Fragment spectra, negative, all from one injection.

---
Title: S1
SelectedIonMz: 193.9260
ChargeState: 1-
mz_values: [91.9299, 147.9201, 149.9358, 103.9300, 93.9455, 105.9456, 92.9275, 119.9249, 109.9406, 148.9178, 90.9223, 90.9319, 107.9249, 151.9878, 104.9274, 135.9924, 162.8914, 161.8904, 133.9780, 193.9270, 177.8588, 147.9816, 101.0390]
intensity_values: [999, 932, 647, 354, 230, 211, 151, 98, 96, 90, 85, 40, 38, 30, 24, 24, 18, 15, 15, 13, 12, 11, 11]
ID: Reads as inorganic or metal-containing ion. It comes off at 22.7 min. Energy setting: 21.5.

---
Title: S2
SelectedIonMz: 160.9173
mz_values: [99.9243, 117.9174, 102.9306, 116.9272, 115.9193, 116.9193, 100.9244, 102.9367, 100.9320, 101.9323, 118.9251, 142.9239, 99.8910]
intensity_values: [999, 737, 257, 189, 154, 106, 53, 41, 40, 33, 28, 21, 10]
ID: Reads as inorganic or metal-containing ion. The spectrum may be mixed. It comes off at 22.7 min. Energy setting: 21.5.

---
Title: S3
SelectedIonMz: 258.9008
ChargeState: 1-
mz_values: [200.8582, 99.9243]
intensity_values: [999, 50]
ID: Reads as inorganic or metal-containing ion. A better scan would help confirm this. It comes off at 22.7 min. Energy setting: 21.5.

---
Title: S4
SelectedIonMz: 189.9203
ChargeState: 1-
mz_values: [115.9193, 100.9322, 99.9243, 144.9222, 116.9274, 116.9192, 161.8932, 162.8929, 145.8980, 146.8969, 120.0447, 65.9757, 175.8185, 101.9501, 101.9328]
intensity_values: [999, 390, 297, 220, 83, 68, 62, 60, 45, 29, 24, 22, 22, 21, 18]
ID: Reads as inorganic or metal-containing ion. It comes off at 22.7 min. Energy setting: 21.5.

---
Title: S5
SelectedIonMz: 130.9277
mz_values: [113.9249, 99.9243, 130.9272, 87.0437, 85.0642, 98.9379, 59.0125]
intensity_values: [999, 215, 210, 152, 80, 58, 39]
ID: Reads as inorganic or metal-containing ion. It comes off at 22.7 min. Energy setting: 21.5.

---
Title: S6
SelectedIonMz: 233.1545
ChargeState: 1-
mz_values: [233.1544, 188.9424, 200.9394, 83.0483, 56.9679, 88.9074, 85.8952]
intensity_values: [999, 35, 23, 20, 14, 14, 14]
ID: Reads as inorganic or metal-containing ion. A better scan would help confirm this. It comes off at 22.7 min. Energy setting: 21.5.

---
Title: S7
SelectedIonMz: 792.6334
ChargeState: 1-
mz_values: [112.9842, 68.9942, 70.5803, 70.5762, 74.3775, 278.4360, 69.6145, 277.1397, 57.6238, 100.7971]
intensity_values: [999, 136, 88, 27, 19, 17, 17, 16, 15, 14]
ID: Tentative composition C45H87NNaO8-. Another ion of the same compound would help confirm this. It comes off at 22.7 min. Energy setting: 21.5.

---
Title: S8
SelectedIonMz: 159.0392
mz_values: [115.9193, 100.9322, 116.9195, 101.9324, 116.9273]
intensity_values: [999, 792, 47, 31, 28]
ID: Reads as inorganic or metal-containing ion. The spectrum may be mixed. It comes off at 22.7 min. Energy setting: 21.5.

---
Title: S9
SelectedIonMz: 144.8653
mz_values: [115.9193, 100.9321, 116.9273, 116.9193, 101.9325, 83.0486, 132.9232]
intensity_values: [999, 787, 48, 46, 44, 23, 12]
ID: Reads as inorganic or metal-containing ion. The spectrum may be mixed. It comes off at 22.7 min. Energy setting: 21.5.

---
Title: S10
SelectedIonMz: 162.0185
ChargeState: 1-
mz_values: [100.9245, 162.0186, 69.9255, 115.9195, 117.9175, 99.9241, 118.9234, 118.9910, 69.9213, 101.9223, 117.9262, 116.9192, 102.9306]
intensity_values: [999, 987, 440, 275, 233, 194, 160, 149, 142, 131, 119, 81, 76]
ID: Reads as inorganic or metal-containing ion. The spectrum may be mixed. It comes off at 22.7 min. Energy setting: 21.5.

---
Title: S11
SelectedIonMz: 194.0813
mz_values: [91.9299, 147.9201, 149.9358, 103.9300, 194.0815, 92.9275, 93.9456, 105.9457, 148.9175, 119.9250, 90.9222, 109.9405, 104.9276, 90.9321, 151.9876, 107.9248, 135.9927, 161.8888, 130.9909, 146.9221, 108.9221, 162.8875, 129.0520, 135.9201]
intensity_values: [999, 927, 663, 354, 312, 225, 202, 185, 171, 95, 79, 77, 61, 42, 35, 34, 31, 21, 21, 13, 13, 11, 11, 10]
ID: Reads as inorganic or metal-containing ion. The spectrum may be mixed. It comes off at 22.7 min. Energy setting: 21.5.

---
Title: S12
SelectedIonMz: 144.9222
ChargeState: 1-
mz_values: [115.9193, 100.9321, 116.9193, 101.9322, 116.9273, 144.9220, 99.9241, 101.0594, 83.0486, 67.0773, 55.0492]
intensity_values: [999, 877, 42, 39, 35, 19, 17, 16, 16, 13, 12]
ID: Reads as inorganic or metal-containing ion. It comes off at 22.7 min. Energy setting: 21.5.

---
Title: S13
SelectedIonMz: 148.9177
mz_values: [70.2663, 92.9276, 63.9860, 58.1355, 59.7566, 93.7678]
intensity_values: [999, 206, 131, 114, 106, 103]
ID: Reads as inorganic or metal-containing ion. A better scan would help confirm this. It comes off at 22.7 min. Energy setting: 21.5.

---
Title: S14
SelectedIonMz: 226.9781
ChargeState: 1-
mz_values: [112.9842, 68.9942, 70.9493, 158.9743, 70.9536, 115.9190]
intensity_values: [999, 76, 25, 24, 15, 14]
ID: Reads as inorganic or metal-containing ion. A better scan would help confirm this. It comes off at 22.7 min. Energy setting: 21.5.

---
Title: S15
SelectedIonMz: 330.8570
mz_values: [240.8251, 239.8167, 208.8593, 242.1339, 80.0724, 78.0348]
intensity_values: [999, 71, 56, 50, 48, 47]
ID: Reads as inorganic or metal-containing ion. It comes off at 22.7 min. Energy setting: 21.5.

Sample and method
Organism: Solanum lycopersicum
Mass spectrometer: Thermo Q Exactive Plus Orbitrap
Method: C30 reversed phase, negative mode
Material: roots
Treatment: hypoxia (48 h waterlogging)
Extract: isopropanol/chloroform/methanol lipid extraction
Strain: Moneymaker
Sample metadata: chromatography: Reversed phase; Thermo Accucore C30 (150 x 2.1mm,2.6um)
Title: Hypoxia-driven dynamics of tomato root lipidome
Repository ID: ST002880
